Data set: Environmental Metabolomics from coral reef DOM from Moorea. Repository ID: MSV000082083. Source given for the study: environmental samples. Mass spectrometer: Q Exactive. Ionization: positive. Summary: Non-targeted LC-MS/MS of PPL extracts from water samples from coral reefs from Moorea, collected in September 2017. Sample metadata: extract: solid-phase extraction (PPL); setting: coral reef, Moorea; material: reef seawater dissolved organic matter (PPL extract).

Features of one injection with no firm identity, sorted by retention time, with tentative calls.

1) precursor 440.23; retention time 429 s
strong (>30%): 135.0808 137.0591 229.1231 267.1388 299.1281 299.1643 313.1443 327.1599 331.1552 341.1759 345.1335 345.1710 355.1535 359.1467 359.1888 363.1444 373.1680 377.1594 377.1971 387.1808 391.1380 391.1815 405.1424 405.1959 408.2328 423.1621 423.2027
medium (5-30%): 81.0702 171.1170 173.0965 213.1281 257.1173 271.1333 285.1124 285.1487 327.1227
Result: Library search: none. Formula: undetermined. By mass alone: 171.1170 C13H15+, 135.0808 C9H11O+, 81.0702 C6H9+.

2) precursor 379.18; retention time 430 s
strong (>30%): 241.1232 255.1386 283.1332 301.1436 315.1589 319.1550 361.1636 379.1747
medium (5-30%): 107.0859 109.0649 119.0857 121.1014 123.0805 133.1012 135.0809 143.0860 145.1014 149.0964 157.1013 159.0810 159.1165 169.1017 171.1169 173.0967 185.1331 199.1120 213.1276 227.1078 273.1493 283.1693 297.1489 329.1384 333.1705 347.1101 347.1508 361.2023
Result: Likely calcium adduct ion: CaC16H34NO4Cl+.

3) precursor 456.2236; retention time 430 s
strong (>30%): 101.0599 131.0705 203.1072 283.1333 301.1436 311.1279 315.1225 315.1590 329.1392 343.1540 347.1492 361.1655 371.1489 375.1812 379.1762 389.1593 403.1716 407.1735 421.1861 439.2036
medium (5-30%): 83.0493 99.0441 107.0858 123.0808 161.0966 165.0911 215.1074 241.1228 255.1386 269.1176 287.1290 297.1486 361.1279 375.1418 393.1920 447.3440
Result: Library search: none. Formula: undetermined. By mass alone: 131.0705 C6H11O3+, 123.0808 C8H11O+, 107.0858 C8H11+, 101.0599 C5H9O2+, 99.0441 C5H7O2+, 83.0493 C5H7O+.

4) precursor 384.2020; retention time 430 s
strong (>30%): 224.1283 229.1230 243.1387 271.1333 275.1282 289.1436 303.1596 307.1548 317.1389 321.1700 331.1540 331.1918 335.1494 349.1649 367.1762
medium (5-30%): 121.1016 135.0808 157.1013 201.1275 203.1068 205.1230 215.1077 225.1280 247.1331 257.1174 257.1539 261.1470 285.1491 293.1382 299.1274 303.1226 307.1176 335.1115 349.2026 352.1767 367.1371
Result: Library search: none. Formula: undetermined. By mass alone: 157.1013 C12H13+, 135.0808 C9H11O+, 121.1016 C9H13+.

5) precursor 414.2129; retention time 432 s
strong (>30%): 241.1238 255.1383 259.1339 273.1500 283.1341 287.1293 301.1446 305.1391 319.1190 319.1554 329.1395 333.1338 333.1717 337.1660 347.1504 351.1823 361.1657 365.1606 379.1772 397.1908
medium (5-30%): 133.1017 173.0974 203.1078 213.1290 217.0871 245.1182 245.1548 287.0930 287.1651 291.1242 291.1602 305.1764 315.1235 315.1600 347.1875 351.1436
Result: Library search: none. Formula: undetermined. By mass alone: 133.1017 C10H13+.

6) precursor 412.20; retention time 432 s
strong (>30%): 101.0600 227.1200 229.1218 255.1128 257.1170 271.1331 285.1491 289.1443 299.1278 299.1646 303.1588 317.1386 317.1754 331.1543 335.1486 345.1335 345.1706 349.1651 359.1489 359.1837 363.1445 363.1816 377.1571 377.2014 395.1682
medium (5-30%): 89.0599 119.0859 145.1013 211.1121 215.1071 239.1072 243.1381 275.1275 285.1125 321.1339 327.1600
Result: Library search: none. Formula: undetermined. By mass alone: 145.1013 C11H13+, 119.0859 C9H11+, 101.0600 C5H9O2+, 89.0599 C4H9O2+. Possible markers: 89.0599 (polyethylene glycol unit).

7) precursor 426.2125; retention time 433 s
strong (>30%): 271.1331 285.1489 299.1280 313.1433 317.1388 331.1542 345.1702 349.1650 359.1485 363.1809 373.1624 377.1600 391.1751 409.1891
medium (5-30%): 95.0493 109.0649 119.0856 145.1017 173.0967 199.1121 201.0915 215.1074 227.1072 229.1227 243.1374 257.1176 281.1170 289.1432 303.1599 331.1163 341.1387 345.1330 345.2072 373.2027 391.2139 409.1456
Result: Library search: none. Formula: undetermined. By mass alone: 145.1017 C11H13+, 119.0856 C9H11+, 109.0649 C7H9O+, 95.0493 C6H7O+.

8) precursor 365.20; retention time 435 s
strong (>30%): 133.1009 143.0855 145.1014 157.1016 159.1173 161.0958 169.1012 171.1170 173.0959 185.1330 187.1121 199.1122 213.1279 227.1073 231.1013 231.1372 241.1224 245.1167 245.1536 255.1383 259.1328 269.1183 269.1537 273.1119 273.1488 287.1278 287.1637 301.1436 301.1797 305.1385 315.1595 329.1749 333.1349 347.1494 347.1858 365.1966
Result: Likely calcium adduct ion: CaC16H36NO3Cl+.

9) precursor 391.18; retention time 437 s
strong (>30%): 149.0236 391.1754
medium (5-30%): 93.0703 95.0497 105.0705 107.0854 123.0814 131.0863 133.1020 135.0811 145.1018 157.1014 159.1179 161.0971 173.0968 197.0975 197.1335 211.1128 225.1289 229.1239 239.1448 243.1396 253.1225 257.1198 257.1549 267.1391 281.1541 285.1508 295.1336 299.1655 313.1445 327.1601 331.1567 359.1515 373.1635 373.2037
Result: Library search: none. Formula: undetermined. By mass alone: 157.1014 C12H13+, 145.1018 C11H13+, 135.0811 C9H11O+, 131.0863 C10H11+, 107.0854 C8H11+, 105.0705 C8H9+, 95.0497 C6H7O+, 93.0703 C7H9+.

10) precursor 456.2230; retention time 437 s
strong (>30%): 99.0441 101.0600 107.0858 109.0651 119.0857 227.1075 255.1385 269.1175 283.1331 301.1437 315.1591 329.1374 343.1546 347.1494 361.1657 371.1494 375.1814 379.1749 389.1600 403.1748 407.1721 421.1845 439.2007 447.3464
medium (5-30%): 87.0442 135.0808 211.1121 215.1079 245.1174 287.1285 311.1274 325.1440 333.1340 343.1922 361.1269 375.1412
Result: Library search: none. Formula: undetermined. By mass alone: 135.0808 C9H11O+, 119.0857 C9H11+, 109.0651 C7H9O+, 107.0858 C8H11+, 101.0600 C5H9O2+, 99.0441 C5H7O2+, 87.0442 C4H7O2+.

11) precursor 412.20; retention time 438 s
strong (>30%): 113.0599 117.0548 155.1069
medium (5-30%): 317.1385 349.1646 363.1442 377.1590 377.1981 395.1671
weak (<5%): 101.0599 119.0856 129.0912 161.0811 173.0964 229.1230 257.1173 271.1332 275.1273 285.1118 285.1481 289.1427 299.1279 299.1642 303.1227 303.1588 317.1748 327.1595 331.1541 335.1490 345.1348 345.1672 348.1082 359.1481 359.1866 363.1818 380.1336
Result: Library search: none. Formula: undetermined. By mass alone: 155.1069 C9H15O2+, 117.0548 C5H9O3+, 113.0599 C6H9O2+.

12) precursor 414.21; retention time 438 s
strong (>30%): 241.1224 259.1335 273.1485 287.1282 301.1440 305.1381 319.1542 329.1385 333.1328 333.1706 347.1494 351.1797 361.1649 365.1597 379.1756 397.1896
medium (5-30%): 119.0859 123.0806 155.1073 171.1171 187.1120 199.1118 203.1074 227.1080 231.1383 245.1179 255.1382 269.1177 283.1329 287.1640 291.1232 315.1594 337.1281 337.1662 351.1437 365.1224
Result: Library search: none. Formula: undetermined. By mass alone: 171.1171 C13H15+, 155.1073 C9H15O2+, 123.0806 C8H11O+, 119.0859 C9H11+.

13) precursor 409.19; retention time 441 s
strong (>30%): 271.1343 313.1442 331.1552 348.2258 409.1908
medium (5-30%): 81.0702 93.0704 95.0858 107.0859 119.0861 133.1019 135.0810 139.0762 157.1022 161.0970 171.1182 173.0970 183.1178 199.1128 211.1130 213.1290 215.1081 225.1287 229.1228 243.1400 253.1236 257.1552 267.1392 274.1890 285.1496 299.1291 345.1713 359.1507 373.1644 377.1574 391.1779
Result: Likely calcium adduct ion: CaC17H36NO5Cl+. This scan alone may not settle the call.

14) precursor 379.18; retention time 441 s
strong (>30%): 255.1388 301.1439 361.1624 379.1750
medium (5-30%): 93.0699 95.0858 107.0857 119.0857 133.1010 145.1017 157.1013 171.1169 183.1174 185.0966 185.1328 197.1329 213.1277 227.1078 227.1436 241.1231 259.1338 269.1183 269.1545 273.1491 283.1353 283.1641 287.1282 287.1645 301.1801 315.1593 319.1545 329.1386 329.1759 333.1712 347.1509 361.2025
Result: Likely calcium adduct ion: CaC16H34NO4Cl+.

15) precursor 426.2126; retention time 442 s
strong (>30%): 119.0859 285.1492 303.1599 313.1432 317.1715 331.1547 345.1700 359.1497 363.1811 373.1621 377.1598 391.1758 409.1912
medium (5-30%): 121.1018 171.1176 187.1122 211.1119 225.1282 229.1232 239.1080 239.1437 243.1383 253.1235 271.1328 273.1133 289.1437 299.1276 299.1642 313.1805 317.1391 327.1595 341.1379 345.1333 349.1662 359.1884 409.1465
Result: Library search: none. Formula: undetermined. By mass alone: 171.1176 C13H15+, 121.1018 C9H13+, 119.0859 C9H11+.

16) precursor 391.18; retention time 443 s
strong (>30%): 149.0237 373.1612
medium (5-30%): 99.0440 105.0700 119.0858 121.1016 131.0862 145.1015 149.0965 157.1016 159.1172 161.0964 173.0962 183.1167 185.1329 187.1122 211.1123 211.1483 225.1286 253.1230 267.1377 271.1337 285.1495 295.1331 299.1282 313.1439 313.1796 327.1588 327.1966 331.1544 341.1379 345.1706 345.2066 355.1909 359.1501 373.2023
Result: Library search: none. Formula: undetermined. By mass alone: 159.1172 C12H15+, 157.1016 C12H13+, 149.0965 C10H13O+, 145.1015 C11H13+, 131.0862 C10H11+, 121.1016 C9H13+, 119.0858 C9H11+, 105.0700 C8H9+, 99.0440 C5H7O2+.
